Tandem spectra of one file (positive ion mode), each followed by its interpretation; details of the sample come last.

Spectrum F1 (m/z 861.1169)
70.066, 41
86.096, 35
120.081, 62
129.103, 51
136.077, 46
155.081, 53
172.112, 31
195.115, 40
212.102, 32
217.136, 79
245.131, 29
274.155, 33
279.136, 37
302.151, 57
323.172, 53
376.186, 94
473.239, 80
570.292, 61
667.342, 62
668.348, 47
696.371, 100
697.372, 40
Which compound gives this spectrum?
Small ions: 86.096 C5H12N+, 70.066 C4H8N+. Possible markers: 86.096 (leucine or isoleucine immonium), 70.066 (proline immonium). RT 4.5 min.

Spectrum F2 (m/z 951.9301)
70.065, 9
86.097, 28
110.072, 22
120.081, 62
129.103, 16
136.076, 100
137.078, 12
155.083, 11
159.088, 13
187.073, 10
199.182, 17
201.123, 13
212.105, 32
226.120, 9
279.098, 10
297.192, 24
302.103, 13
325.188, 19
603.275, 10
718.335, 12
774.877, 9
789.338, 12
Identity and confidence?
Small ions: 120.081 C8H10N+, 86.097 C5H12N+, 70.065 C4H8N+. Possible markers: 120.081 (phenylalanine immonium), 86.097 (leucine or isoleucine immonium). RT 4.8 min.

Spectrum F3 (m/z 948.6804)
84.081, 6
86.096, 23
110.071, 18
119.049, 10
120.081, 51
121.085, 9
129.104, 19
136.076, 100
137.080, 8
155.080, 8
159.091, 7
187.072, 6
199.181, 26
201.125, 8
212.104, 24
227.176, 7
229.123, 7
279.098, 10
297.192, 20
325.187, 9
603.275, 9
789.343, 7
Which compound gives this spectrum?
Small ions: 129.104 C6H13N2O+, 120.081 C8H10N+, 86.096 C5H12N+, 84.081 C5H10N+. Possible markers: 120.081 (phenylalanine immonium), 86.096 (leucine or isoleucine immonium). RT 4.9 min.

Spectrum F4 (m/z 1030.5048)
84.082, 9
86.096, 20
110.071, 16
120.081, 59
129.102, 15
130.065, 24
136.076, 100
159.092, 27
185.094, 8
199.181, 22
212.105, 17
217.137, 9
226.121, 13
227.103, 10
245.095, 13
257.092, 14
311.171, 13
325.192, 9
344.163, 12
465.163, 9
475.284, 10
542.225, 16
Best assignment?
Ion formula probably C55H68N9O11+. Estimated probability 0.52. RT 5.1 min.
Peak assignments: m/z 212.105 C9H14N3O3+; m/z 199.181 C11H23N2O+; m/z 159.092 C10H11N2+; m/z 136.076 C8H10NO+; m/z 130.065 C9H8N+; m/z 129.102 C6H13N2O+; m/z 120.081 C8H10N+; m/z 110.071 C5H8N3+; m/z 86.096 C5H12N+; m/z 84.082 C5H10N+

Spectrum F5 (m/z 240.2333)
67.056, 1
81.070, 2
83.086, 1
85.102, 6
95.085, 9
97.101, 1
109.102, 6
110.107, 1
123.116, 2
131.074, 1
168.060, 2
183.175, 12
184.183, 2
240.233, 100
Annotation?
Ion formula probably C15H30NO+. Estimated probability 0.60. RT 5.3 min.
Peak assignments: m/z 240.233 C15H30NO+ precursor; m/z 183.175 C12H23O+ (loss of C3H7N); m/z 109.102 C8H13+; m/z 97.101 C7H13+; m/z 95.085 C7H11+; m/z 85.102 C6H13+; m/z 83.086 C6H11+; m/z 81.070 C6H9+; m/z 67.056 C5H7+

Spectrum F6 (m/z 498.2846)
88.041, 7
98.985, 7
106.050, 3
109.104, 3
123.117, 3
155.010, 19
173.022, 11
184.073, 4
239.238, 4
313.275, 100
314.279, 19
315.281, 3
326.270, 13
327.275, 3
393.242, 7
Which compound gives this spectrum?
Probably LPS 16:0, C22H44NO9P, as [M+H]+. Estimated probability 0.76. RT 6.4 min.
Peak assignments: m/z 393.242 C19H38O6P+; m/z 326.270 C19H36NO3+; m/z 313.275 C19H37O3+; m/z 239.238 C16H31O+; m/z 184.073 C5H15NO4P+; m/z 173.022 C3H10O6P+; m/z 155.010 C3H8O5P+; m/z 98.985 H4O4P+; m/z 88.041 C3H6NO2+

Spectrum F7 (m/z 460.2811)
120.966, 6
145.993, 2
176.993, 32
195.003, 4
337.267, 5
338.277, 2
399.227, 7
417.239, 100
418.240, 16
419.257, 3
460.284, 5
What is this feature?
Tentatively the lipid LPE O-16:1 (C21H44NO6P, [M+Na]+). Estimated probability 0.54. RT 6.7 min.
Peak assignments: m/z 460.284 C21H44NNaO6P+ precursor; m/z 417.239 C19H39NaO6P+ (loss of C2H5N); m/z 399.227 C19H37NaO5P+ (loss of C2H7NO); m/z 176.993 C3H7NaO5P+

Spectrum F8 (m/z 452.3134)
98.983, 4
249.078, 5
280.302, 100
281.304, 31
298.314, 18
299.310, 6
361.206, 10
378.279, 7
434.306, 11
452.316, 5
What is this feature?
Tentatively the lipid LPE O-17:1 (C22H46NO6P, [M+H]+). Estimated probability 0.62. RT 6.9 min.
Peak assignments: m/z 452.316 C22H47NO6P+ precursor; m/z 434.306 C22H45NO5P+ (loss of H2O); m/z 378.279 C19H41NO4P+ (loss of C3H6O2); m/z 298.314 C19H40NO+; m/z 280.302 C19H38N+

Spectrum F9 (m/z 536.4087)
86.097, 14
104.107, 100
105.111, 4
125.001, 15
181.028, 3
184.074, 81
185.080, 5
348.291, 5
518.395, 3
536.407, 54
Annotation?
Tentatively the lipid LPC O-20:1 (C28H58NO6P, [M+H]+). Estimated probability 0.56. RT 7.7 min.
Peak assignments: m/z 536.407 C28H59NO6P+ precursor; m/z 184.074 C5H15NO4P+; m/z 125.001 C2H6O4P+; m/z 104.107 C5H14NO+; m/z 86.097 C5H12N+

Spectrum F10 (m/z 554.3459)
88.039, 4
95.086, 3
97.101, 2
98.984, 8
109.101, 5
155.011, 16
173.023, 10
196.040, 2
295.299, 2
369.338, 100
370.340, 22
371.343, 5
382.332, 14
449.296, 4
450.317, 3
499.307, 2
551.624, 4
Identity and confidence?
Probably LPS 20:0, C26H52NO9P, as [M+H]+. Estimated probability 0.77. RT 7.7 min.
Peak assignments: m/z 382.332 C23H44NO3+; m/z 369.338 C23H45O3+; m/z 155.011 C3H8O5P+; m/z 109.101 C8H13+; m/z 98.984 H4O4P+; m/z 88.039 C3H6NO2+

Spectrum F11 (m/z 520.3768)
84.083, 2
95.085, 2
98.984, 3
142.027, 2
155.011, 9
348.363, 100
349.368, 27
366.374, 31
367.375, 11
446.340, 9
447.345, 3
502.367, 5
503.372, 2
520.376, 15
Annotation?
Probably LPE O-22:2, C27H54NO6P, as [M+H]+. Estimated probability 0.89. RT 8.0 min.
Peak assignments: m/z 520.376 C27H55NO6P+ precursor; m/z 502.367 C27H53NO5P+ (loss of H2O); m/z 446.340 C24H49NO4P+ (loss of C3H6O2); m/z 366.374 C24H48NO+; m/z 348.363 C24H46N+; m/z 155.011 C3H8O5P+

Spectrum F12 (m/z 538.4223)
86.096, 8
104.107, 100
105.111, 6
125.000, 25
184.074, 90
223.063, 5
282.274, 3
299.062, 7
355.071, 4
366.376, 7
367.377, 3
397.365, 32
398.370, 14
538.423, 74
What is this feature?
Tentatively the lipid LPC O-20:0 (C28H60NO6P, [M+H]+). Estimated probability 0.66. RT 8.4 min.
Peak assignments: m/z 538.423 C28H61NO6P+ precursor; m/z 366.376 C24H48NO+; m/z 184.074 C5H15NO4P+; m/z 125.000 C2H6O4P+; m/z 104.107 C5H14NO+; m/z 86.096 C5H12N+

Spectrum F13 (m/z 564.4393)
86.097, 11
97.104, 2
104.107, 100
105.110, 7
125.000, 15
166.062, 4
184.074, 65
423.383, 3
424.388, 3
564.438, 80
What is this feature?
Tentatively the lipid LPC O-22:1 (C30H62NO6P, [M+H]+). Estimated probability 0.94. RT 8.5 min.
Peak assignments: m/z 564.438 C30H63NO6P+ precursor; m/z 184.074 C5H15NO4P+; m/z 125.000 C2H6O4P+; m/z 104.107 C5H14NO+; m/z 86.097 C5H12N+

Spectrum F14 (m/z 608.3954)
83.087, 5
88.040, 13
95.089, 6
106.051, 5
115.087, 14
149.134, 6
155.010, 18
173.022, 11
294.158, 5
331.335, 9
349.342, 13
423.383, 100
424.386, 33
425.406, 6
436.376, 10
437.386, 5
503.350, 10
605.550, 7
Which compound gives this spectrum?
Tentatively the lipid LPS 24:1 (C30H58NO9P, [M+H]+). Estimated probability 0.67. RT 8.7 min.
Peak assignments: m/z 503.350 C27H52O6P+; m/z 423.383 C27H51O3+; m/z 331.335 C24H43+; m/z 173.022 C3H10O6P+; m/z 155.010 C3H8O5P+; m/z 149.134 C11H17+; m/z 106.051 C3H8NO3+; m/z 88.040 C3H6NO2+

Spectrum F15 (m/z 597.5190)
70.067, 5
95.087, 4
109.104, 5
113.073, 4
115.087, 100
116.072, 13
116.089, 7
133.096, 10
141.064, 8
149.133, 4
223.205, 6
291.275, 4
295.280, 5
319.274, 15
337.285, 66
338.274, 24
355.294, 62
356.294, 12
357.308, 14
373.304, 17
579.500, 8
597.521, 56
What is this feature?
Ion C35H69N2O5+, likely [M+H]+ of C35H68N2O5; structure open. Class: Carboxylic acids and derivatives. Estimated probability 0.98. RT 8.7 min.
Possible structures for C35H68N2O5 [M+H]+ (probability): CCCCCCCCCCCCC(CC(=O)NC(CCCN)C(=O)O)OC(=O)CCCCCCCCCCCC(C)C (in silico) (7%); CC(C)CCCCCCCCCCCC(=O)OC(CCCCCCCCCC(C)C)CC(=O)NC(CCCN)C(=O)O (in silico) (5%); something else (88%)
Peak assignments: m/z 597.521 C35H69N2O5+ precursor; m/z 373.304 C20H41N2O4+; m/z 355.294 C20H39N2O3+; m/z 337.285 C20H37N2O2+; m/z 319.274 C20H35N2O+; m/z 223.205 C15H27O+; m/z 149.133 C11H17+; m/z 116.072 C5H10NO2+; m/z 115.087 C5H11N2O+; m/z 95.087 C7H11+; m/z 70.067 C4H8N+

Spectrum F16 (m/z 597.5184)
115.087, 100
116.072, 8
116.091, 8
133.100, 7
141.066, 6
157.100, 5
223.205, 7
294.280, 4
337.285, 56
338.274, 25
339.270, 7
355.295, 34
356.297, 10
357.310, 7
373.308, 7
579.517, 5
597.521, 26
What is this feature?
Ion C35H69N2O5+, likely [M+H]+ of C35H68N2O5; structure open. Class: Carboxylic acids and derivatives. Estimated probability 0.98. RT 8.7 min.
Possible structures for C35H68N2O5 [M+H]+ (probability): CCCCCCCCCCCCC(CC(=O)NC(CCCN)C(=O)O)OC(=O)CCCCCCCCCCCC(C)C (in silico) (7%); CC(C)CCCCCCCCCCCC(=O)OC(CCCCCCCCCC(C)C)CC(=O)NC(CCCN)C(=O)O (in silico) (5%); something else (88%)
Peak assignments: m/z 597.521 C35H69N2O5+ precursor; m/z 373.308 C20H41N2O4+; m/z 357.310 C20H41N2O3+; m/z 355.295 C20H39N2O3+; m/z 337.285 C20H37N2O2+; m/z 294.280 C19H36NO+; m/z 223.205 C15H27O+; m/z 141.066 C6H9N2O2+; m/z 116.072 C5H10NO2+; m/z 115.087 C5H11N2O+

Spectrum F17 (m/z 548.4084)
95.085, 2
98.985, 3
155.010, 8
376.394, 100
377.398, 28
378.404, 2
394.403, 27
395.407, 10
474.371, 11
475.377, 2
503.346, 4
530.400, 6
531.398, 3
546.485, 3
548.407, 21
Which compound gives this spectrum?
Probably LPE O-24:2, C29H58NO6P, as [M+H]+. Estimated probability 0.82. RT 8.7 min.
Peak assignments: m/z 548.407 C29H59NO6P+ precursor; m/z 530.400 C29H57NO5P+ (loss of H2O); m/z 474.371 C26H53NO4P+ (loss of C3H6O2); m/z 394.403 C26H52NO+; m/z 376.394 C26H50N+

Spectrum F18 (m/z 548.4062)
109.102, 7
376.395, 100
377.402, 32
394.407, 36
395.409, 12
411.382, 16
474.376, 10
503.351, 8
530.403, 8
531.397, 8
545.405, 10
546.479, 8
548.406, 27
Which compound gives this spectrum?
Probably LPE O-24:2, C29H58NO6P, as [M+H]+. Estimated probability 0.80. RT 8.8 min.
Peak assignments: m/z 548.406 C29H59NO6P+ precursor; m/z 530.403 C29H57NO5P+ (loss of H2O); m/z 503.351 C27H52O6P+ (loss of C2H7N); m/z 474.376 C26H53NO4P+ (loss of C3H6O2); m/z 411.382 C26H51O3+; m/z 394.407 C26H52NO+; m/z 376.395 C26H50N+; m/z 109.102 C8H13+

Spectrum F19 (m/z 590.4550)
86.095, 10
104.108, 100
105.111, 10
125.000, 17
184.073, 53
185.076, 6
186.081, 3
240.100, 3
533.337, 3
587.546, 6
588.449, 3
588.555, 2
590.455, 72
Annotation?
Tentatively the lipid LPC O-24:2 (C32H64NO6P, [M+H]+). Estimated probability 0.53. RT 8.8 min.
Peak assignments: m/z 184.073 C5H15NO4P+; m/z 125.000 C2H6O4P+; m/z 104.108 C5H14NO+

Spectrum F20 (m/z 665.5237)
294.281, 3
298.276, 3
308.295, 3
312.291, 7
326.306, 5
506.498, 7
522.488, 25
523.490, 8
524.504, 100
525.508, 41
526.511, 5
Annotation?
Tentatively the lipid PE-Cer 33:0;O3 (C35H73N2O7P, [M+H]+). Estimated probability 0.58. RT 8.9 min.
Peak assignments: m/z 524.504 C33H66NO3+; m/z 522.488 C33H64NO3+; m/z 506.498 C33H64NO2+; m/z 326.306 C20H40NO2+; m/z 312.291 C19H38NO2+

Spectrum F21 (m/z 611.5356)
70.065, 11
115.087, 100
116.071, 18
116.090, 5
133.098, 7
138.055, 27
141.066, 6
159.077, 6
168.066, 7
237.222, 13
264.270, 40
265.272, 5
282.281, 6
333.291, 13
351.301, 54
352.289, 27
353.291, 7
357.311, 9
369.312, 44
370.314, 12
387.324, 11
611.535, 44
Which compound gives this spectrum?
Ion formula probably C36H71N2O5+. Estimated probability 0.69. RT 9.0 min.
Possible structures for C36H70N2O5 [M+H]+ (probability): CCCCCCCCCCCCCC(CC(=O)NC(CCCN)C(=O)O)OC(=O)CCCCCCCCCCCC(C)C (in silico) (8%); CC(C)CCCCCCCCCCCC(=O)OC(CCCCCCCCCCC(C)C)CC(=O)NC(CCCN)C(=O)O (in silico) (6%); something else (86%)
Peak assignments: m/z 611.535 C36H71N2O5+ precursor; m/z 387.324 C21H43N2O4+; m/z 369.312 C21H41N2O3+; m/z 357.311 C20H41N2O3+; m/z 352.289 C21H38NO3+; m/z 351.301 C21H39N2O2+; m/z 333.291 C21H37N2O+; m/z 282.281 C18H36NO+; m/z 264.270 C18H34N+; m/z 237.222 C16H29O+; m/z 168.066 C8H10NO3+; m/z 159.077 C6H11N2O3+; m/z 141.066 C6H9N2O2+; m/z 138.055 C7H8NO2+; m/z 133.098 C5H13N2O2+; m/z 116.071 C5H10NO2+; m/z 115.087 C5H11N2O+; m/z 70.065 C4H8N+

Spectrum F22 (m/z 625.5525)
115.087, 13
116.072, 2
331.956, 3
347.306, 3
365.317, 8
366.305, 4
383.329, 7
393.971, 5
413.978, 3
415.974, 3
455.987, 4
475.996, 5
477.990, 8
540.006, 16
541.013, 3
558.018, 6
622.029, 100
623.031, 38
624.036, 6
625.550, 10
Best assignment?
The ion is C37H73N2O5+. Some main peaks are unassigned, so the spectrum may be mixed. RT 9.2 min.

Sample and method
Organism or sample type: Homo sapiens
Acquired on: maXis
Preparation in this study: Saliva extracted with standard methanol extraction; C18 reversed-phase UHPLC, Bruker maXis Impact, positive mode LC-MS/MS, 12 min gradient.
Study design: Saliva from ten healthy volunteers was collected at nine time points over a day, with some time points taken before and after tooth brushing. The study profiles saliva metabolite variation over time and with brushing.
Method: Vials
Material: saliva
Treatment: before tooth brushing
Extract: methanol
Time: time point 1
Data set: SEED - Saliva Metabolomics
Keywords: SEED, Saliva
Repository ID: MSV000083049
